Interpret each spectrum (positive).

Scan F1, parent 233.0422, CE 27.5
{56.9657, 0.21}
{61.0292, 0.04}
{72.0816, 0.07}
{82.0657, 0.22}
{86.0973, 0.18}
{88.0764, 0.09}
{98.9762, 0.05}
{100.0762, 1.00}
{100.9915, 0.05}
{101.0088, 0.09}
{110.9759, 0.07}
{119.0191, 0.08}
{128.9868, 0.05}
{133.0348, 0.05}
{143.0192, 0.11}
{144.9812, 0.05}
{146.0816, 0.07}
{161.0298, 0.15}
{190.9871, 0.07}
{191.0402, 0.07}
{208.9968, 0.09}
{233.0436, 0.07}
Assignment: By mass alone: 100.0762 C5H10NO+, 88.0764 C4H10NO+, 82.0657 C5H8N+.

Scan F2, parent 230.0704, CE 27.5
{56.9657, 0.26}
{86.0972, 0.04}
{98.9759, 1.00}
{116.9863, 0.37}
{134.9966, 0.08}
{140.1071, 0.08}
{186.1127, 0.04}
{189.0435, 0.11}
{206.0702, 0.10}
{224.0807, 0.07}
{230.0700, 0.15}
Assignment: Reads as calcium adduct ion (CaC8H16NO4+). (p = 0.90).

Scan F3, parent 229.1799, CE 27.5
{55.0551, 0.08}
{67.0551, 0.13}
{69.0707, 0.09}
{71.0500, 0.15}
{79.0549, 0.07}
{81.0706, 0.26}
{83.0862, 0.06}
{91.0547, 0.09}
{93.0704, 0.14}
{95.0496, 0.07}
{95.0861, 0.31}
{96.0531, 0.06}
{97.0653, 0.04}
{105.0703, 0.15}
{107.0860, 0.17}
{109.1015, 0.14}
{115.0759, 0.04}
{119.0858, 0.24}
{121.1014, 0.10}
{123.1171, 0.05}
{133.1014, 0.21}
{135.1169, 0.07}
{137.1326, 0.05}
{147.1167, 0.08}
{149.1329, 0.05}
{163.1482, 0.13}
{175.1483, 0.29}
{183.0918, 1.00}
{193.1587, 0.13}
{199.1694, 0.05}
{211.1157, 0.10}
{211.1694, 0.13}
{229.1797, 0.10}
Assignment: Losses from the precursor: H2O to 211.1694, 2 H2O to 193.1587, 3 H2O to 175.1483. Likely formula C13H24O3 ([M+H]+, ion C13H25O3+). (p = 0.84).

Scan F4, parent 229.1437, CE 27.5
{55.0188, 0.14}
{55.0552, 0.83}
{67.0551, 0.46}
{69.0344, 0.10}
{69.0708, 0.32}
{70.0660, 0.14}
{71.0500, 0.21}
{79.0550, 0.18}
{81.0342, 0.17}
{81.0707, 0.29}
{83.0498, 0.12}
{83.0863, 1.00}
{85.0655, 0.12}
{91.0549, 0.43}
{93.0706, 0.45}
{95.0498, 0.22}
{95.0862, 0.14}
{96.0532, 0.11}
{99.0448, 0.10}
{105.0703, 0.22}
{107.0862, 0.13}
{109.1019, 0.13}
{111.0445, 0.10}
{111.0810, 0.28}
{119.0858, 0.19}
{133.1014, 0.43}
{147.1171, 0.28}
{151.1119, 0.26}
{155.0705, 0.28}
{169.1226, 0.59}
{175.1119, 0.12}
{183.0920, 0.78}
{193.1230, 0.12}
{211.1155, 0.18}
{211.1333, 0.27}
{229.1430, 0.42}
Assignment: Losses from the precursor: H2O to 211.1333, 2 H2O to 193.1230, C2H4O2 to 169.1226, C6H10O4 to 83.0863. By mass alone: 169.1226 C10H17O2+, 155.0705 C8H11O3+, 151.1119 C10H15O+, 111.0810 C7H11O+, 95.0498 C6H7O+, 93.0706 C7H9+, 83.0863 C6H11+, 81.0342 C5H5O+.

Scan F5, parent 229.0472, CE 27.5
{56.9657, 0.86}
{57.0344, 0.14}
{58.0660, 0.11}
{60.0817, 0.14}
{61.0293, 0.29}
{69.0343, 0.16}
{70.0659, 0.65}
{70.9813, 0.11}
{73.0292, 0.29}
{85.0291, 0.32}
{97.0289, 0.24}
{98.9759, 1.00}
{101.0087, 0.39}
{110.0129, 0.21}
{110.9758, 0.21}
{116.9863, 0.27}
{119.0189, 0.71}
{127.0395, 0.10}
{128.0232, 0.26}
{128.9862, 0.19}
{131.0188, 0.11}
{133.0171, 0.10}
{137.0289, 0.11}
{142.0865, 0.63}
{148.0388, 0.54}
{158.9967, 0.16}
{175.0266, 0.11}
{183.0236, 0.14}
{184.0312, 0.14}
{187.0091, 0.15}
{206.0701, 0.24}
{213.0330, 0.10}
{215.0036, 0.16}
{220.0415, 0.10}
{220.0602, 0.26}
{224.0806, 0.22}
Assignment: By mass alone: 127.0395 C6H7O3+, 97.0289 C5H5O2+, 85.0291 C4H5O2+.

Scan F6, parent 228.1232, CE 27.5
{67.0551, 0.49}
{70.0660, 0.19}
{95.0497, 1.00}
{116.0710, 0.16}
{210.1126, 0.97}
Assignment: Losses from the precursor: H2O to 210.1126. Likely formula C11H17NO4 ([M+H]+, ion C11H18NO4+). (p = 0.77).

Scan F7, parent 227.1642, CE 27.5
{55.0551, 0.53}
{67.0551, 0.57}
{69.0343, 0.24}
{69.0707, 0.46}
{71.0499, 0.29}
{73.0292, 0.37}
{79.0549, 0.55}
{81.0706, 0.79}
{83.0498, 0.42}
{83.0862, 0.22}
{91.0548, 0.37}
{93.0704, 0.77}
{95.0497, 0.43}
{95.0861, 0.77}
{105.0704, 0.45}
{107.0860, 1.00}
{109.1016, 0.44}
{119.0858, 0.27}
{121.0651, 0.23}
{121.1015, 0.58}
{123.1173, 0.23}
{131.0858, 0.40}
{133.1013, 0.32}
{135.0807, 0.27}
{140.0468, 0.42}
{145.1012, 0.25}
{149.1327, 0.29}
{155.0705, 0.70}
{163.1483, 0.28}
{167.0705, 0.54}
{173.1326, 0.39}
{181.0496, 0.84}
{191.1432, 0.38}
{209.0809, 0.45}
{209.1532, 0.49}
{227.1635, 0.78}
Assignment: Losses from the precursor: H2O to 209.1532, 2 H2O to 191.1432, 3 H2O to 173.1326, CH2O2 + H2O to 163.1483. Best ion formula, uncertain: C13H23O3+. This spectrum alone may not be enough to confirm it. (p = 0.75).

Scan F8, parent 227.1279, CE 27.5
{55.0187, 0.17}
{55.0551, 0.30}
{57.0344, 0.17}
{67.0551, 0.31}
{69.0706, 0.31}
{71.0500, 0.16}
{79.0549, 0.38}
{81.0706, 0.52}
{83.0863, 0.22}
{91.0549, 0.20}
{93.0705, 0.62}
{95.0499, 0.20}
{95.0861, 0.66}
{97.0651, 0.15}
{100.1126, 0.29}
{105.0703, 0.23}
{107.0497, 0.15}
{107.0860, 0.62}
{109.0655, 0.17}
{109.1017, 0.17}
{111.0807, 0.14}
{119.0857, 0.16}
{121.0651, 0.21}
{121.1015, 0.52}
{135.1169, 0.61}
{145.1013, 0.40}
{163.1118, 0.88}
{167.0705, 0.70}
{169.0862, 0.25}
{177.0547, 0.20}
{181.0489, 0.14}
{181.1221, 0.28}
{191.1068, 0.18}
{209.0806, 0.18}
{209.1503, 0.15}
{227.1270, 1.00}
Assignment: Losses from the precursor: CH2O2 to 181.1221, CH2O2 + H2O to 163.1118, C5H8O4 to 95.0861, C6H10O4 to 81.0706. Likely formula C12H18O4 ([M+H]+, ion C12H19O4+). (p = 0.85).

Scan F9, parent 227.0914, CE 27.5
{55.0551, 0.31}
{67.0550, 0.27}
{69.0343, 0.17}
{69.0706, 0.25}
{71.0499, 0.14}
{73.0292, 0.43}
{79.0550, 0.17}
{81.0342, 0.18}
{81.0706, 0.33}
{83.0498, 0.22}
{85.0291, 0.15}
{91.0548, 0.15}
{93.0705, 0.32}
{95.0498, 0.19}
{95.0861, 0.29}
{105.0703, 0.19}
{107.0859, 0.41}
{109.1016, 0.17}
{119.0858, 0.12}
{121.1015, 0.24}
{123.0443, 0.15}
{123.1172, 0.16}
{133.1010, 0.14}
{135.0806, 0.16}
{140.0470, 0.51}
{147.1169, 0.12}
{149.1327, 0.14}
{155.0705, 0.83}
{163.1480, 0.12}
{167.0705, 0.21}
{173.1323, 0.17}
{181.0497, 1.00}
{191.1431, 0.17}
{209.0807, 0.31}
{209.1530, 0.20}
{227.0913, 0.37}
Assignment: Losses from the precursor: H2O to 209.0807, C2H6O to 181.0497, C2H4O2 to 167.0705, C5H8O4 to 95.0498. Tentatively COc1cc(C(=O)CCO)cc(OC)c1O (C11H14O5, [M+H]+). (p = 0.59).
Ranked candidates for C11H14O5 [M+H]+: COc1cc(C(=O)CCO)cc(OC)c1O: 0.59 | none of these: 0.41

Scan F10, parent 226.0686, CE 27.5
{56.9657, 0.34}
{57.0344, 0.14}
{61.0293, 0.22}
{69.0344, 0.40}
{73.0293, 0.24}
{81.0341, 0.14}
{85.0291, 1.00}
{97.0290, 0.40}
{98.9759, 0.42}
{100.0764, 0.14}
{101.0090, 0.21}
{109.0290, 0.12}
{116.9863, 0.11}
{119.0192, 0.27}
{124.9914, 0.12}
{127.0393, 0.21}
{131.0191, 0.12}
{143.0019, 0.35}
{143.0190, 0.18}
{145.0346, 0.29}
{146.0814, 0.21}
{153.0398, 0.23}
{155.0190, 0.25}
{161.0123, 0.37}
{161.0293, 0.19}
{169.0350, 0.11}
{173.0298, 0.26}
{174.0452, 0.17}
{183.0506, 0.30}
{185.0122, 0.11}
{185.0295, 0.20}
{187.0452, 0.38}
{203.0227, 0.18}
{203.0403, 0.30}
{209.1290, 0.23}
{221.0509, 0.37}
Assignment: By mass alone: 146.0814 C6H12NO3+, 127.0393 C6H7O3+, 100.0764 C5H10NO+, 97.0290 C5H5O2+, 85.0291 C4H5O2+, 81.0341 C5H5O+.

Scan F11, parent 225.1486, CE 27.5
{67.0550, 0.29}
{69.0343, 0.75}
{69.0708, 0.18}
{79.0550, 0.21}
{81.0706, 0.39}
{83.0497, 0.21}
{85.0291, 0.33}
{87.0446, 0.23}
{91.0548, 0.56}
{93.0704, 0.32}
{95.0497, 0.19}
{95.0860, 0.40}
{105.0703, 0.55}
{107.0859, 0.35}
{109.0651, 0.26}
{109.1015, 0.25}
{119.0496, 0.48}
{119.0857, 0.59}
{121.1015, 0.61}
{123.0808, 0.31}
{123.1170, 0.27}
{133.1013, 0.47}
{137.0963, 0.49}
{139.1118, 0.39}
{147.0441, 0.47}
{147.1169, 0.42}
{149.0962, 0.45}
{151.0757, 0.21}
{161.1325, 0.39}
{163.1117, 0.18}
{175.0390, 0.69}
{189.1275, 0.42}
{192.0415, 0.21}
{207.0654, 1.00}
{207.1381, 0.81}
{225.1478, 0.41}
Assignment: Losses from the precursor: H2O to 207.1381, 2 H2O to 189.1275, CH2O2 + H2O to 161.1325. The ion is C13H21O3+. (p = 0.99).

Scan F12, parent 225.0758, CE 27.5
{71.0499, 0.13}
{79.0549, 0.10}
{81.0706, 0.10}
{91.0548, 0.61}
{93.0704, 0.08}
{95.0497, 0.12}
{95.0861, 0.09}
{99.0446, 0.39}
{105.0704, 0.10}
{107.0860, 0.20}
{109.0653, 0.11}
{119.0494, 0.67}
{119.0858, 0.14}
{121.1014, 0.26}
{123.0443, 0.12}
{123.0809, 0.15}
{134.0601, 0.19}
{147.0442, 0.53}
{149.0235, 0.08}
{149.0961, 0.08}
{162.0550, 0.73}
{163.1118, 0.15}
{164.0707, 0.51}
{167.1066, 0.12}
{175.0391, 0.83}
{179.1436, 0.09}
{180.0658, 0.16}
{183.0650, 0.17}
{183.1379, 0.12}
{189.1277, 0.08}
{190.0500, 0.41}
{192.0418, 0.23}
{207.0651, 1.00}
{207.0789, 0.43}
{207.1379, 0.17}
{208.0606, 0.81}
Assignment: Losses from the precursor: H2O to 207.0651, C2H2O to 183.0650. [M+H]+ of C11H12O5; probably Sinapic acid, COc1cc(C=CC(=O)O)cc(OC)c1O or a near isomer. (p = 0.83).
Ranked candidates for C11H12O5 [M+H]+: Sinapic acid, COc1cc(C=CC(=O)O)cc(OC)c1O: 0.26 | none of these: 0.74

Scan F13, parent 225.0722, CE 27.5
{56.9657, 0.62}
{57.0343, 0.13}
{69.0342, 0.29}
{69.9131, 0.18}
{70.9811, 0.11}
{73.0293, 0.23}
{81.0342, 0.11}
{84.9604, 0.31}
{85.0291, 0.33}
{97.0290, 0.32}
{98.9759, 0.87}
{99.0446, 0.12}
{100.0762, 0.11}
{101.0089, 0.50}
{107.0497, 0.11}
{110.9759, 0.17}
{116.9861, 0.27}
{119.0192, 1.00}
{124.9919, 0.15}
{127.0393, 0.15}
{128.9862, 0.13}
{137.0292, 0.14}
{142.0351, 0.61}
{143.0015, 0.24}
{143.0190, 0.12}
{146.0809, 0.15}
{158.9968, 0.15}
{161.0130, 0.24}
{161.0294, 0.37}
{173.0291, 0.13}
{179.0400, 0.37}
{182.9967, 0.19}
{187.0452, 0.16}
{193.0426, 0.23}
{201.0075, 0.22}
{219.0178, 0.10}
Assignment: By mass alone: 127.0393 C6H7O3+, 99.0446 C5H7O2+, 97.0290 C5H5O2+, 85.0291 C4H5O2+, 81.0342 C5H5O+.

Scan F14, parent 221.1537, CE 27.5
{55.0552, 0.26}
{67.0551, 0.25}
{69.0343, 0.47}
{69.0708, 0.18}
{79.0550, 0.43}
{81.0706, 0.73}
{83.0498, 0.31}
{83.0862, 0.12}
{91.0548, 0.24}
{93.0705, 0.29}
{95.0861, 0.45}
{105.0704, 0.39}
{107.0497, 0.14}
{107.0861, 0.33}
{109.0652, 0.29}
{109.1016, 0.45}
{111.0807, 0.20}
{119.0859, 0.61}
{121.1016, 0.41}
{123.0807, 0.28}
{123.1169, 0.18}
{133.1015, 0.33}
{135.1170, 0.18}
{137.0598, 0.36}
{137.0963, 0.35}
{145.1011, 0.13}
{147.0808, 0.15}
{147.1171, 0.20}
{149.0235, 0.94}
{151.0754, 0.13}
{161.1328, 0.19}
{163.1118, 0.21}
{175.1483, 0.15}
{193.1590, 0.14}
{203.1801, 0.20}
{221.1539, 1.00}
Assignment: Losses from the precursor: CO to 193.1590, CH2O2 to 175.1483, C2H4O2 to 161.1328. The ion is C14H21O2+. (p = 0.99).

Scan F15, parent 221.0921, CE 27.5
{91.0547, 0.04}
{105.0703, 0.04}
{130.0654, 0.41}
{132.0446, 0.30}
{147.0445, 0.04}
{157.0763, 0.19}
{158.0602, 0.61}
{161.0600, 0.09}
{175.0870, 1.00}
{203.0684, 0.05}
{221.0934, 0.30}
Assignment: Losses from the precursor: CH2O2 to 175.0870, CH2O2 + H2O to 157.0763. Tentatively Oxindolylalanine, NC(CC1C(=O)Nc2ccccc21)C(=O)O (C11H12N2O3, [M+H]+). (p = 0.62).
Ranked candidates for C11H12N2O3 [M+H]+: Oxindolylalanine, NC(CC1C(=O)Nc2ccccc21)C(=O)O: 0.62 | O=C(O)C1CC2c3ccccc3NOC2N1: 0.04 | 2-(3-amino-2-oxo-3,4-dihydro-1H-quinolin-4-yl)acetic acid, NC1C(=O)Nc2ccccc2C1CC(=O)O: 0.04 | O=C(O)C1CC2(O)c3ccccc3NC2N1: 0.03 | none of these: 0.27

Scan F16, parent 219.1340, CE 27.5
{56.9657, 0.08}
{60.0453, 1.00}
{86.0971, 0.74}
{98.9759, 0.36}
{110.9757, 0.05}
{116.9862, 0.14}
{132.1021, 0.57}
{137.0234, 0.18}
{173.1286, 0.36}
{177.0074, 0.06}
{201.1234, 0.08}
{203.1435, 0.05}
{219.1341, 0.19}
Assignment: Losses from the precursor: CH2O2 to 173.1286. Tentatively Serylleucine, CC(C)CC(NC(=O)C(N)CO)C(=O)O or a related isomer (C9H18N2O4, [M+H]+). (p = 0.62).
Ranked candidates for C9H18N2O4 [M+H]+: Serylleucine, CC(C)CC(NC(=O)C(N)CO)C(=O)O: 0.62 | Ser-Ile, CCC(C)C(NC(=O)C(N)CO)C(=O)O: 0.05 | none of these: 0.33

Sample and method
Study organism: Melia azedarach
Acquired on: Q Exactive
Project: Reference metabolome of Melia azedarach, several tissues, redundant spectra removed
